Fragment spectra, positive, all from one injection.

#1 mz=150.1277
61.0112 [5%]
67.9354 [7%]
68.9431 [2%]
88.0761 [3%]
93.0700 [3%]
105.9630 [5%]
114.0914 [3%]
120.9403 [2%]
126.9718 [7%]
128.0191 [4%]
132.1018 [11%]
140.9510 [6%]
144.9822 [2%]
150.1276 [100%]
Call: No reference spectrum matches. No formula scored well. Fragments with one fitting formula: 93.0700 C7H9+. It comes off at 172 s.

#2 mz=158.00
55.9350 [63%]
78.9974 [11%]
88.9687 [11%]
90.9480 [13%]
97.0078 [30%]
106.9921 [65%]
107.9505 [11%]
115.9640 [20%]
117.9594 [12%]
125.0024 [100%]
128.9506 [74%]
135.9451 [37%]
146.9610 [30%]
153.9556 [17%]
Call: Reads as inorganic or metal-containing ion. It comes off at 170 s.

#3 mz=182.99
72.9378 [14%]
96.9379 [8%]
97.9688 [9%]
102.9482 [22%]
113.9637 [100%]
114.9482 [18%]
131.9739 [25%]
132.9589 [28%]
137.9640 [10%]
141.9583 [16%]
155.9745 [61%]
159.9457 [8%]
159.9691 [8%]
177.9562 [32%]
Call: Reads as inorganic or metal-containing ion. It comes off at 176 s.

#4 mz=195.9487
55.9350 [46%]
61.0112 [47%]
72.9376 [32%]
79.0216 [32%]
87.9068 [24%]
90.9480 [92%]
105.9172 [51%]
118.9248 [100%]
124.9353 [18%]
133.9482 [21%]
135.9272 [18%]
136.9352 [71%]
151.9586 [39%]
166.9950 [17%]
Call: Reads as inorganic or metal-containing ion. It comes off at 169 s.

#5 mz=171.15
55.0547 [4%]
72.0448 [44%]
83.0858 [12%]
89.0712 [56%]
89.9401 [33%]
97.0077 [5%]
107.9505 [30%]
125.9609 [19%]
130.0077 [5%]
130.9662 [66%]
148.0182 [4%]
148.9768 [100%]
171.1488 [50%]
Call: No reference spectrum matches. No formula scored well. Fragments with one fitting formula: 89.0712 C3H9N2O+, 83.0858 C6H11+, 72.0448 C3H6NO+. It comes off at 175 s.

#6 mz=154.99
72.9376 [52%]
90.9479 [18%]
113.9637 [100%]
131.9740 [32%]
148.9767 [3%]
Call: Reads as inorganic or metal-containing ion. It comes off at 169 s.

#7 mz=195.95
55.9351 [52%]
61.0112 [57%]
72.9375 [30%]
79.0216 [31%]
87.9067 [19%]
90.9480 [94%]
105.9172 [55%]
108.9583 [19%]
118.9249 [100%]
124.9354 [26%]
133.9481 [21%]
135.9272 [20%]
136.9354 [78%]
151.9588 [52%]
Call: Reads as inorganic or metal-containing ion. It comes off at 173 s.

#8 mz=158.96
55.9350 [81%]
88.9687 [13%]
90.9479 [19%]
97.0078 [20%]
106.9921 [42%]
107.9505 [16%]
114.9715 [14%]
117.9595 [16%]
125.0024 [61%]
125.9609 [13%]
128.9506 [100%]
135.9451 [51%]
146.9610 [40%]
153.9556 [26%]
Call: Reads as inorganic or metal-containing ion. It comes off at 171 s.

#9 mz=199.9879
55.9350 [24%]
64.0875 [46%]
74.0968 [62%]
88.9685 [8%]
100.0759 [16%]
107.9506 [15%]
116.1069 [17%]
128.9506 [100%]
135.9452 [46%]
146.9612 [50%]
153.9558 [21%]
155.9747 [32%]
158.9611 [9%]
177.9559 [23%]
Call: Reads as iron adduct ion (FeC5H8N2O3+). It comes off at 170 s.

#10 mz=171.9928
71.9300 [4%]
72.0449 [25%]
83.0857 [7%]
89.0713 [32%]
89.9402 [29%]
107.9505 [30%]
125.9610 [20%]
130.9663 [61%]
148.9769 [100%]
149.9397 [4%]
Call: Reads as inorganic or metal-containing ion. It comes off at 172 s.

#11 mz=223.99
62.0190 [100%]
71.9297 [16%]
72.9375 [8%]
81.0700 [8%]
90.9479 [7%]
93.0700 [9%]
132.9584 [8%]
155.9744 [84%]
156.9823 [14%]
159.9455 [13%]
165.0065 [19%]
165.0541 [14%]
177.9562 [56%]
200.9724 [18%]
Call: Reads as inorganic or metal-containing ion. It comes off at 174 s.

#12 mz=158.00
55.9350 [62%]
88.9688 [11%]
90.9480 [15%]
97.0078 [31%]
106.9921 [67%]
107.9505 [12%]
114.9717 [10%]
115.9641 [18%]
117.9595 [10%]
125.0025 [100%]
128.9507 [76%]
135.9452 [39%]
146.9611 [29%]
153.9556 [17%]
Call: Reads as inorganic or metal-containing ion. It comes off at 173 s.

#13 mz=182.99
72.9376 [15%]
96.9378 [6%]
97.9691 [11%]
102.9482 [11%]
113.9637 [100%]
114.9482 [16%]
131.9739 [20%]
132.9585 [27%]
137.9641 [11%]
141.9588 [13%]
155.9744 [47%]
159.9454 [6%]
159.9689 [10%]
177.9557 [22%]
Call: Reads as inorganic or metal-containing ion. It comes off at 168 s.

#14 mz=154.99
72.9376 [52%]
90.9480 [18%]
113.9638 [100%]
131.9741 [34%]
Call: Reads as inorganic or metal-containing ion. It comes off at 176 s.

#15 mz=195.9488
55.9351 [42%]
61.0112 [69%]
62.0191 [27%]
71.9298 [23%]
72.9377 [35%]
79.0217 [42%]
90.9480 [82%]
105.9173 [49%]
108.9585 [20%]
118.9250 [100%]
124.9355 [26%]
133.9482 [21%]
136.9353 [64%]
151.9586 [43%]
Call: Reads as inorganic or metal-containing ion. It comes off at 177 s.

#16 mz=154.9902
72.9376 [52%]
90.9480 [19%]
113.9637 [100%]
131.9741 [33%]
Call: Reads as inorganic or metal-containing ion. It comes off at 173 s.

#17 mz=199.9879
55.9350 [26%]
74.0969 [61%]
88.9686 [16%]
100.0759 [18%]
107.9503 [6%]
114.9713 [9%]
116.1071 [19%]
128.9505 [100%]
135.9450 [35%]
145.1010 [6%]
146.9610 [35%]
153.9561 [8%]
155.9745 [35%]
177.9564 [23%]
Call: Reads as iron adduct ion (FeC5H8N2O3+). It comes off at 174 s.

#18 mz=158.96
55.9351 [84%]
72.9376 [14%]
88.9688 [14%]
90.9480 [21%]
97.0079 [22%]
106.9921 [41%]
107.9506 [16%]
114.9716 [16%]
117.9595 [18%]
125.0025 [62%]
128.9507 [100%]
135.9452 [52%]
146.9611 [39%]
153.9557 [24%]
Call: Reads as inorganic or metal-containing ion. It comes off at 178 s.

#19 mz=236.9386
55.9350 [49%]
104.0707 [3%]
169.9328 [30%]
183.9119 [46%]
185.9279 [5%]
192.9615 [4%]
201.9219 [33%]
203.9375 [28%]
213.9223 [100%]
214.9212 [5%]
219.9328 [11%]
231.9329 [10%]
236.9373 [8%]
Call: Reads as inorganic or metal-containing ion. It comes off at 176 s.

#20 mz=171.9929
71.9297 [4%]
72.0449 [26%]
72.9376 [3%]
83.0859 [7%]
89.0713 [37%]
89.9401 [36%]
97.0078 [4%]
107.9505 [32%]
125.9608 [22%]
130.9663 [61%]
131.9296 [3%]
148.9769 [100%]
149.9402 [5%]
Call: Reads as inorganic or metal-containing ion. It comes off at 169 s.

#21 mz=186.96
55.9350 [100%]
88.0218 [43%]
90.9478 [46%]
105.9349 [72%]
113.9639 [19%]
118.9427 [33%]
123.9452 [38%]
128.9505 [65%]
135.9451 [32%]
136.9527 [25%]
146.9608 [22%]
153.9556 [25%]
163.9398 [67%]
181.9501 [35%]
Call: Reads as inorganic or metal-containing ion. It comes off at 174 s.

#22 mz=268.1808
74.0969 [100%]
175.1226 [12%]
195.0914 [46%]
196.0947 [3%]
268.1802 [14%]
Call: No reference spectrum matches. No formula scored well. Fragments with one fitting formula: 74.0969 C4H12N+. It comes off at 176 s.

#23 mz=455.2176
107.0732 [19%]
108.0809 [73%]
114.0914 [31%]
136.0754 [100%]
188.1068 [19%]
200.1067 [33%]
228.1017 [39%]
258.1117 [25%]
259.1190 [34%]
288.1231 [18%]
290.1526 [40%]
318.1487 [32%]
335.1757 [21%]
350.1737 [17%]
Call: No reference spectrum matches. No formula scored well. Fragments with one fitting formula: 114.0914 C6H12NO+, 108.0809 C7H10N+. It comes off at 174 s.

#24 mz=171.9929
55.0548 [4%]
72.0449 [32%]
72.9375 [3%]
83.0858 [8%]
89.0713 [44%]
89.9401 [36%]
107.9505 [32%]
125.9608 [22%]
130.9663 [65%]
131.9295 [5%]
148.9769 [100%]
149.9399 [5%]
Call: Reads as inorganic or metal-containing ion. It comes off at 176 s.

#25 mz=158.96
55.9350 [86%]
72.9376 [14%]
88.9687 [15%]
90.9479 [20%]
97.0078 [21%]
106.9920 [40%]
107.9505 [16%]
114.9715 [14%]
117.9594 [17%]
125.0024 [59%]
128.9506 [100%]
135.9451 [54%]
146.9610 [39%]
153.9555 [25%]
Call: Reads as inorganic or metal-containing ion. It comes off at 175 s.

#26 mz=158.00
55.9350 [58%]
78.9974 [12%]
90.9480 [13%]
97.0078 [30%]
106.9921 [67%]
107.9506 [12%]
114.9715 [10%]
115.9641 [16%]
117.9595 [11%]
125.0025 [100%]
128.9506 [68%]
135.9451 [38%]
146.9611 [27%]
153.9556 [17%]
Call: Reads as inorganic or metal-containing ion. It comes off at 177 s.

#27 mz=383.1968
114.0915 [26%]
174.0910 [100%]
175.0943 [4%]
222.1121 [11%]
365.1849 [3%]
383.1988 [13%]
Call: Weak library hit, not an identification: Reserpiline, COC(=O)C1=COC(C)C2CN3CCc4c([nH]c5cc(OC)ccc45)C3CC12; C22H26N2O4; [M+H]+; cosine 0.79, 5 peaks. No formula scored well. Fragments with one fitting formula: 114.0915 C6H12NO+. It comes off at 170 s.

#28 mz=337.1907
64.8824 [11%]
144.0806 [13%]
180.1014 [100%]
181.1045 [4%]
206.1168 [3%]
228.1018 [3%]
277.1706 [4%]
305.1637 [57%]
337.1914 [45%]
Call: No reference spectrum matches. No formula scored well. Fragments with one fitting formula: 144.0806 C10H10N+. It comes off at 174 s.

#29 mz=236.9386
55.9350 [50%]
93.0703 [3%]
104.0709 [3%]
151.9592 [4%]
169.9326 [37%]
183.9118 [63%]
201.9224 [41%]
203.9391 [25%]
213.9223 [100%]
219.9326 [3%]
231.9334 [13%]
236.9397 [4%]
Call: Reads as inorganic or metal-containing ion. It comes off at 172 s.

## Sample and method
Organism: Euphorbiaceae
Instrument: Q-Exactive Plus
Preparation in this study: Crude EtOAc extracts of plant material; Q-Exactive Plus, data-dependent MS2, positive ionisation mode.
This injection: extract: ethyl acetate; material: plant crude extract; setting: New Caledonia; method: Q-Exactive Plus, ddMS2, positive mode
Title: New Caledonian Euphorbiaceae part1
Keywords: euphorbiaceae, new-caledonia
